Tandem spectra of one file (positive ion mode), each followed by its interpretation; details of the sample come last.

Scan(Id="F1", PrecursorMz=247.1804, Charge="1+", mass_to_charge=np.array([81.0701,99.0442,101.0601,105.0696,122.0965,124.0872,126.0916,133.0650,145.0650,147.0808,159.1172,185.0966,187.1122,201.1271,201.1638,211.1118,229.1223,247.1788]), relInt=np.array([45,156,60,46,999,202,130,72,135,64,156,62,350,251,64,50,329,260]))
The ion is C15H23N2O+. A better scan would help confirm this. Estimated probability 0.96. Retention time: 247 s.
Peaks: 81.0701 = C6H9+ loss of C9H14N2O; 105.0696 = C8H9+ loss of C7H14N2O; 122.0965 = C8H12N+ loss of C7H11NO; 126.0916 = C7H12NO+ loss of C8H11N; 133.0650 = C9H9O+ loss of C6H14N2; 145.0650 = C10H9O+ loss of C5H14N2; 147.0808 = C10H11O+ loss of C5H12N2; 159.1172 = C12H15+ loss of C3H8N2O; 187.1122 = C13H15O+ loss of C2H8N2; 201.1271 = C14H17O+ loss of CH6N2; 247.1788 = precursor

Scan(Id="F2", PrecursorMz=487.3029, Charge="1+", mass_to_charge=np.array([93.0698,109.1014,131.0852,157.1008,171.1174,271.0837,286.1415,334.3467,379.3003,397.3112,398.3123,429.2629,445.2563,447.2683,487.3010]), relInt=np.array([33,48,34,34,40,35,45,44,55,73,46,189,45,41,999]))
Best ion formula, uncertain: C27H44NaO6+. Estimated probability 0.65. Retention time: 247 s.
Peaks: 93.0698 = C7H9+; 109.1014 = C8H13+; 131.0852 = C10H11+; 157.1008 = C12H13+; 171.1174 = C13H15+; 286.1415 = C14H22O6+•; 445.2563 = C24H38NaO6+ loss of C3H6; 487.3010 = precursor

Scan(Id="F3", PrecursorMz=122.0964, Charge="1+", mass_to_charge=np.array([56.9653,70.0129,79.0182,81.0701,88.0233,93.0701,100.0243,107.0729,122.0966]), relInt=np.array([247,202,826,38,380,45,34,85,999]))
The ion is C8H12N+. A better scan would help confirm this. Some main peaks are unassigned, so the spectrum may be mixed. Retention time: 247 s.

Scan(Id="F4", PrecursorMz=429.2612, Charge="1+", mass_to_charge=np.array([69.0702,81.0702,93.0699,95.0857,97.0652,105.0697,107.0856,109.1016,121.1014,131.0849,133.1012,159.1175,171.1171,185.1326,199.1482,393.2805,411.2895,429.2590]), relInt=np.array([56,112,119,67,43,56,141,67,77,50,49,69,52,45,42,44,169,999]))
Small ions: 171.1171 C13H15+, 159.1175 C12H15+, 133.1012 C10H13+, 121.1014 C9H13+, 109.1016 C8H13+, 107.0856 C8H11+, 105.0697 C8H9+, 97.0652 C6H9O+, 95.0857 C7H11+, 93.0699 C7H9+, 81.0702 C6H9+, 69.0702 C5H9+. Retention time: 249 s.

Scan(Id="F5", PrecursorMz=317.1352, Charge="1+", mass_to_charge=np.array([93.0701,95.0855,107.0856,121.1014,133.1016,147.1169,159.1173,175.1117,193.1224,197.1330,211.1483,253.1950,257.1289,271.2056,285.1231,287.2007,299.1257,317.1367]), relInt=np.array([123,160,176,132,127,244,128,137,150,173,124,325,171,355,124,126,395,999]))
Ion C16H22NaO5+, likely [M+Na]+ of C16H22O5; structure open. Estimated probability 0.72. Retention time: 250 s.
Peaks: 93.0701 = C7H9+; 95.0855 = C7H11+; 107.0856 = C8H11+; 121.1014 = C9H13+ loss of C7H9NaO5; 133.1016 = C10H13+ loss of C6H9NaO5; 147.1169 = C11H15+ loss of C5H7NaO5; 159.1173 = C12H15+ loss of C4H7NaO5; 175.1117 = C12H15O+ loss of C4H7NaO4; 193.1224 = C12H17O2+ loss of C4H5NaO3; 197.1330 = C15H17+ loss of CH5NaO5; 299.1257 = C16H20NaO4+ loss of H2O; 317.1367 = precursor

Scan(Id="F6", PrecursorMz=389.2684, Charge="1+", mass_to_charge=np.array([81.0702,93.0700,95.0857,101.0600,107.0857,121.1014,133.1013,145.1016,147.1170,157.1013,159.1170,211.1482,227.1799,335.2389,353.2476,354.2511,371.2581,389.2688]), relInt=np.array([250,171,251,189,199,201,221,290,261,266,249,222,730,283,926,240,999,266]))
Likely CC(CCC(=O)O)C1CCC2C3C(O)C(O)C4CC(O)CCC4(C)C3CC(O)C12C or a close isomer (C24H40O6, [M+H-2H2O]+). Estimated probability 0.80. Retention time: 250 s.
Ranked candidates: 3beta,7alpha,12alpha-Trihydroxychol-5-en-24-oic Acid, CC(CCC(=O)O)C1CCC2C3C(O)C=C4CC(O)CCC4(C)C3CC(O)C12C as [M+H-H2O]+ (0.11); CC(CCC(=O)O)C1CCC2C3C(O)C(O)C4CC(O)CCC4(C)C3CC(O)C12C as [M+H-2H2O]+ (0.05); CC(CCC(=O)O)C1CCC2C3C(=O)C(O)C4CC(O)CCC4(C)C3CCC12C as [M+H-H2O]+ (0.04); something else (0.80)
Peaks: 81.0702 = C6H9+; 93.0700 = C7H9+; 95.0857 = C7H11+; 101.0600 = C5H9O2+; 107.0857 = C8H11+; 121.1014 = C9H13+; 133.1013 = C10H13+; 145.1016 = C11H13+; 147.1170 = C11H15+; 157.1013 = C12H13+; 159.1170 = C12H15+; 211.1482 = C16H19+ loss of C8H18O4; 227.1799 = C17H23+ loss of C7H14O4; 353.2476 = C24H33O2+ loss of 2 H2O; 371.2581 = C24H35O3+ loss of H2O; 389.2688 = precursor

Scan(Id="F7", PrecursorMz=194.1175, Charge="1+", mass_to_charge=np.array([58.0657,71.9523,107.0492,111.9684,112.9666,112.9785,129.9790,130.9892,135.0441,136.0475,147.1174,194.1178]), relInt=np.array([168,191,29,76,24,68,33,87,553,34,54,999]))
Ion C11H16NO2+, likely [M]+ of C11H16NO2; structure open. Estimated probability 0.81. Retention time: 251 s.
Ranked candidates for C11H16NO2 [M]+: (4-carboxyphenyl)methyl-trimethylazanium, C[N+](C)(C)Cc1ccc(C(=O)O)cc1 (0.48); (3-carboxyphenyl)methyl-trimethylazanium, C[N+](C)(C)Cc1cccc(C(=O)O)c1 (0.03); something else (0.49)
Peaks: 58.0657 = C3H8N+ loss of C8H8O2; 107.0492 = C7H7O+ loss of C4H9NO; 135.0441 = C8H7O2+ loss of C3H9N; 194.1178 = precursor

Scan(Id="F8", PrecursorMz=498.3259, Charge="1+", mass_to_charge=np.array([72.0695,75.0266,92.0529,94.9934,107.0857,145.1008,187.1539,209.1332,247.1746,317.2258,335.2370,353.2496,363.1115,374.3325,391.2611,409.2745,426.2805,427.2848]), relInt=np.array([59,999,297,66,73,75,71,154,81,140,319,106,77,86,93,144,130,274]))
Ion C27H48NO5S+, likely [M+H]+ of C27H47NO5S; structure open. A better scan would help confirm this. Estimated probability 0.84. Retention time: 252 s.
Ranked candidates for C27H47NO5S [M+H]+: CSCCNC(=O)CCC(C)C1CCC2C3C(O)C(O)C4CC(O)CCC4(C)C3CC(O)C12C (in silico) (0.13); CSCCNC(=O)CCC(C)C1C(O)CC2C3C(O)CC4CC(O)CCC4(C)C3CC(O)C21C (in silico) (0.03); CSCCNC(=O)CCC(C)C1CCC2C3C(O)CC4(O)CC(O)CCC4(C)C3CC(O)C12C (in silico) (0.03); something else (0.81)
Peaks: 75.0266 = C3H7S+; 92.0529 = C3H10NS+; 107.0857 = C8H11+; 145.1008 = C11H13+; 209.1332 = C16H17+; 317.2258 = C24H29+ loss of C3H19NO5S; 335.2370 = C24H31O+ loss of C3H17NO4S; 426.2805 = C24H42O4S+•

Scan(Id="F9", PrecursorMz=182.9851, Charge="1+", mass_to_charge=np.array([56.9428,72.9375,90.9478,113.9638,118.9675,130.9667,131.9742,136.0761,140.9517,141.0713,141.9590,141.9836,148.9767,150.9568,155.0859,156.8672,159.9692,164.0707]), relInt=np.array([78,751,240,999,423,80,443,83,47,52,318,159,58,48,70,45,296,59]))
Likely inorganic or metal-containing ion. Estimated probability 0.80. Retention time: 254 s.

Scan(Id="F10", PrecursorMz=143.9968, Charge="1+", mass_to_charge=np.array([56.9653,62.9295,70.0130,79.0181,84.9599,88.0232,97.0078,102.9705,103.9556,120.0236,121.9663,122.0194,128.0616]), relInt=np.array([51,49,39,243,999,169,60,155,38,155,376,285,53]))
Likely inorganic or metal-containing ion. A better scan would help confirm this. Estimated probability 0.78. Retention time: 254 s.

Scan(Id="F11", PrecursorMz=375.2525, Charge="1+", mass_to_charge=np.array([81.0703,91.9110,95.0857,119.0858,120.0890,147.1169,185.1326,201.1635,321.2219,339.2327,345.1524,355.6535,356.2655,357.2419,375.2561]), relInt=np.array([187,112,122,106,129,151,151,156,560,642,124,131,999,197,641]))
Ion C23H35O4+, likely [M+H]+ of C23H34O4; structure open. Estimated probability 0.84. Retention time: 254 s.
Ranked candidates for C23H34O4 [M+H]+: Rostafuroxin, CC12CCC(O)CC1CCC1C2CCC2(C)C(O)(c3ccoc3)CCC12O (0.32); CC12CCC(O)CC1CCC1C2CCC2(C)C(c3ccoc3)C(O)CC12O (0.07); CC12CCCC1C1C(=O)C(O)C3CC(=CCCC(=O)O)CCC3(C)C1CC2 (0.07); CC12CCC(O)CC1CCC1C2CCC2(C)C(C3=CCOC3=O)CCC12O (0.06); CC12CCC(O)CC1CCC1C2CCC2(C)C1CC(O)C2C1=CC(=O)OC1 (0.03); something else (0.45)
Peaks: 81.0703 = C6H9+; 95.0857 = C7H11+; 119.0858 = C9H11+; 147.1169 = C11H15+; 185.1326 = C14H17+ loss of C9H18O4; 201.1635 = C15H21+ loss of C8H14O4; 321.2219 = C23H29O+ loss of 3 H2O; 339.2327 = C23H31O2+ loss of 2 H2O; 357.2419 = C23H33O3+ loss of H2O; 375.2561 = precursor

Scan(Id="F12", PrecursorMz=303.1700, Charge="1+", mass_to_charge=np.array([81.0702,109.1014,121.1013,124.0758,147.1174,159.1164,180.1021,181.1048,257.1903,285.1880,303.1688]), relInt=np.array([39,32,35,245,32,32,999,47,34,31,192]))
Best ion formula, uncertain: C17H23N2O3+. Estimated probability 0.53. Retention time: 255 s.
Peaks: 124.0758 = C7H10NO+ loss of C10H13NO2; 180.1021 = C10H14NO2+ loss of C7H9NO; 303.1688 = precursor

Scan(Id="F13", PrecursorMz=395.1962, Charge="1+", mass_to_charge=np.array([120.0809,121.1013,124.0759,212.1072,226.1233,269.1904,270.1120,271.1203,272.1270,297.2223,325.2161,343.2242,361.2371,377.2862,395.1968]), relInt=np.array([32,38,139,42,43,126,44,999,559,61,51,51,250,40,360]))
Best ion formula, uncertain: C23H27N2O4+. A better scan would help confirm this. Estimated probability 0.80. Retention time: 257 s.
Peaks: 124.0759 = C7H10NO+; 212.1072 = C14H14NO+ loss of C9H13NO3; 226.1233 = C15H16NO+ loss of C8H11NO3; 269.1904 = C19H25O+ loss of C4H2N2O3; 270.1120 = C16H16NO3+ loss of C7H11NO; 271.1203 = C16H17NO3+•; 395.1968 = precursor

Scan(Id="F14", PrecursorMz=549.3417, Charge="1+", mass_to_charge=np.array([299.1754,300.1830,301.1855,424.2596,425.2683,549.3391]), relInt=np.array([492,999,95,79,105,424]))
Best ion formula, uncertain: C32H45N4O4+. A better scan would help confirm this. Estimated probability 0.78. Retention time: 257 s.
Peaks: 299.1754 = C18H23N2O2+; 300.1830 = C18H24N2O2+•; 424.2596 = C25H34N3O3+ loss of C7H11NO; 425.2683 = C27H37O4+ loss of C5H8N4; 549.3391 = precursor

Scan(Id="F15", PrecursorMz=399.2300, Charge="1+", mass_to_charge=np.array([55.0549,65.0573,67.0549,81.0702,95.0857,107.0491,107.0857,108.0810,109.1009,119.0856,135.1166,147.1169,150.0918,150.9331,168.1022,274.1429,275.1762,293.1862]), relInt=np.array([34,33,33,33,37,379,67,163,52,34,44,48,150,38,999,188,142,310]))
Ion C23H31N2O4+, likely [M+H]+ of C23H30N2O4; structure open. Estimated probability 0.82. Retention time: 258 s.
Peaks: 107.0491 = C7H7O+; 107.0857 = C8H11+; 108.0810 = C7H10N+; 109.1009 = C8H13+; 135.1166 = C10H15+; 147.1169 = C11H15+; 150.0918 = C9H12NO+; 168.1022 = C9H14NO2+; 275.1762 = C16H23N2O2+ loss of C7H8O2; 293.1862 = C16H25N2O3+ loss of C7H6O

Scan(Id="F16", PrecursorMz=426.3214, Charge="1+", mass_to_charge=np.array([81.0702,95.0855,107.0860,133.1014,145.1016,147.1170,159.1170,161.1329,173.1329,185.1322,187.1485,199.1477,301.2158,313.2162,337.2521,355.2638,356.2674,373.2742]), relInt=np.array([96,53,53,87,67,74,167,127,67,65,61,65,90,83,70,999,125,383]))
Likely Muricholic acid, CC(CCC(=O)O)C1CCC2C3C(O)C(O)C4CC(O)CCC4(C)C3CCC12C (C24H40O5, [M+NH4]+). Estimated probability 0.72. Retention time: 259 s.
Ranked candidates for C24H40O5 [M+NH4]+: Muricholic acid, CC(CCC(=O)O)C1CCC2C3C(O)C(O)C4CC(O)CCC4(C)C3CCC12C (0.72); CC(CCC(=O)O)C1CCC2C3C(O)CC4CC(O)CCC4(C)C3C(O)CC12C (0.05); something else (0.23)
Peaks: 81.0702 = C6H9+; 95.0855 = C7H11+; 107.0860 = C8H11+; 133.1014 = C10H13+; 145.1016 = C11H13+; 147.1170 = C11H15+; 159.1170 = C12H15+; 161.1329 = C12H17+; 173.1329 = C13H17+; 185.1322 = C14H17+; 187.1485 = C14H19+; 199.1477 = C15H19+; 313.2162 = C21H29O2+ loss of C3H15NO3; 337.2521 = C24H33O+ loss of H11NO4; 355.2638 = C24H35O2+ loss of H9NO3; 373.2742 = C24H37O3+ loss of 2 H2O + NH3

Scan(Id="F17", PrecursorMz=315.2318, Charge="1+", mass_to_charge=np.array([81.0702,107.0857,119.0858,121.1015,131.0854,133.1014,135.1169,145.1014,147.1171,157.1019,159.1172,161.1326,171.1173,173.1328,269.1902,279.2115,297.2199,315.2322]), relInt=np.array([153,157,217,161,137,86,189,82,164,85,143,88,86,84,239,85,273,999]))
The ion is C21H31O2+. Class: Steroids and steroid derivatives. Estimated probability 1.00. Retention time: 259 s.
Ranked candidates: 7-Dehydropregnenolone, CC(=O)C1CCC2C3=CC=C4CC(O)CCC4(C)C3CCC12C as [M+H]+ (0.23); Alfaxalone, CC(=O)C1CCC2C3CCC4CC(O)CCC4(C)C3C(=O)CC12C as [M+H-H2O]+ (0.14); 7alpha-hydroxypregnenolone, CC(=O)C1CCC2C3C(O)C=C4CC(O)CCC4(C)C3CCC12C as [M+H-H2O]+ (0.03); something else (0.60)
Peaks: 81.0702 = C6H9+; 107.0857 = C8H11+; 119.0858 = C9H11+ loss of C12H20O2; 121.1015 = C9H13+ loss of C12H18O2; 131.0854 = C10H11+ loss of C11H20O2; 133.1014 = C10H13+ loss of C11H18O2; 135.1169 = C10H15+ loss of C11H16O2; 145.1014 = C11H13+ loss of C10H18O2; 147.1171 = C11H15+ loss of C10H16O2; 157.1019 = C12H13+ loss of C9H18O2; 159.1172 = C12H15+ loss of C9H16O2; 161.1326 = C12H17+ loss of C9H14O2; 171.1173 = C13H15+ loss of C8H16O2; 173.1328 = C13H17+ loss of C8H14O2; 269.1902 = C19H25O+ loss of C2H6O; 279.2115 = C21H27+ loss of 2 H2O; 315.2322 = precursor

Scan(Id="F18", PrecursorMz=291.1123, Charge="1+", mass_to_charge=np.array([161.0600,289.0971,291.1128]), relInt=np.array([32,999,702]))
Best ion formula, uncertain: C18H15N2O2+. A better scan would help confirm this. Retention time: 262 s.

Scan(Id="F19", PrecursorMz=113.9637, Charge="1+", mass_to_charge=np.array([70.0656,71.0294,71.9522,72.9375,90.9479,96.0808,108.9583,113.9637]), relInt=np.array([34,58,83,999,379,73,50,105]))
Reads as iron adduct ion (FeC2H4NO+). Estimated probability 0.97. Retention time: 264 s.

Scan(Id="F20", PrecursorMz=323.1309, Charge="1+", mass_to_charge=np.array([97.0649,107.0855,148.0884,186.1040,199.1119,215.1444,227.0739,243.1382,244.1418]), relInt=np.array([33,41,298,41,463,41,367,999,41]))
Candidate ion formulas, none certain: C17H23O4S+ (85% of fragment height). If C17H23O4S+: peaks explained: 243.1382 C16H19O2+, 227.0739 C11H15O3S+, 199.1119 C14H15O+, 107.0855 C8H11+. Retention time: 264 s.

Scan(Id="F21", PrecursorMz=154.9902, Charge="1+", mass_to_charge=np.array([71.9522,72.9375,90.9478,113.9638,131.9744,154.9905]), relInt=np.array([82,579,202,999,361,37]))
Likely inorganic or metal-containing ion. Estimated probability 0.80. Retention time: 266 s.

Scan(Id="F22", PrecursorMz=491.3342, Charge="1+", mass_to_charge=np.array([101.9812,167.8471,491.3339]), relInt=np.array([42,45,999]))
Best ion formula, uncertain: C27H48NaO6+. This ion alone may not settle the call. Retention time: 267 s.

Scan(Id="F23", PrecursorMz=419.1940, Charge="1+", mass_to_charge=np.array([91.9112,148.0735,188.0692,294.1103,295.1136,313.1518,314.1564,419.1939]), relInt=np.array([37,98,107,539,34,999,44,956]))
Best ion formula, uncertain: C23H28N2NaO4+. Estimated probability 0.64. Retention time: 267 s.
Peaks: 148.0735 = C7H11NNaO+; 188.0692 = C9H11NNaO2+; 294.1103 = C16H17NNaO3+ loss of C7H11NO; 313.1518 = C16H22N2NaO3+ loss of C7H6O; 419.1939 = precursor

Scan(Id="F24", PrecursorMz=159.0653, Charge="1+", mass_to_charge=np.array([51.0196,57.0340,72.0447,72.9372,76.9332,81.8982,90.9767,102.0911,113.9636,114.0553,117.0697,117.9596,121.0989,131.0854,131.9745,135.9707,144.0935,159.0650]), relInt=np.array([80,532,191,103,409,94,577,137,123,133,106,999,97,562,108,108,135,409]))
Best ion formula, uncertain: C7H11O4+. A better scan would help confirm this. Retention time: 267 s.

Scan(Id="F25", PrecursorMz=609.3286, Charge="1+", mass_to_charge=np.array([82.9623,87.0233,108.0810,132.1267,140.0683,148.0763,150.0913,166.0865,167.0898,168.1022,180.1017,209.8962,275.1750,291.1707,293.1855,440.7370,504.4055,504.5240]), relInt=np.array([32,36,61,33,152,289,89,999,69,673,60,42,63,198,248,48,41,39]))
Ion C33H45N4O7+, likely [M+H]+ of C33H44N4O7; structure open. Estimated probability 0.87. Retention time: 268 s.
Ranked candidates for C33H44N4O7 [M+H]+: CCC1=C(C)C(Cc2[nH]c(Cc3[nH]c(CC4NC(=O)C(C)=C4CCO)c(C)c3CCC(=O)O)c(CCC(=O)O)c2C)NC1=O (0.10); something else (0.90)
Peaks: 108.0810 = C7H10N+; 148.0763 = C9H10NO+; 150.0913 = C9H12NO+; 166.0865 = C9H12NO2+; 168.1022 = C9H14NO2+; 180.1017 = C10H14NO2+; 275.1750 = C16H23N2O2+; 291.1707 = C16H23N2O3+; 293.1855 = C16H25N2O3+

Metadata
Species: Rattus norvegicus
Acquired on: Q Exactive
Preparation in this study: Fecal extracts analysed by reversed-phase C18 LC-MS/MS on a Q Exactive in positive mode.
Material: feces
Treatment: control diet
Setting: normal light-dark cycle
Dataset: ONR Primary - Rat - fecal
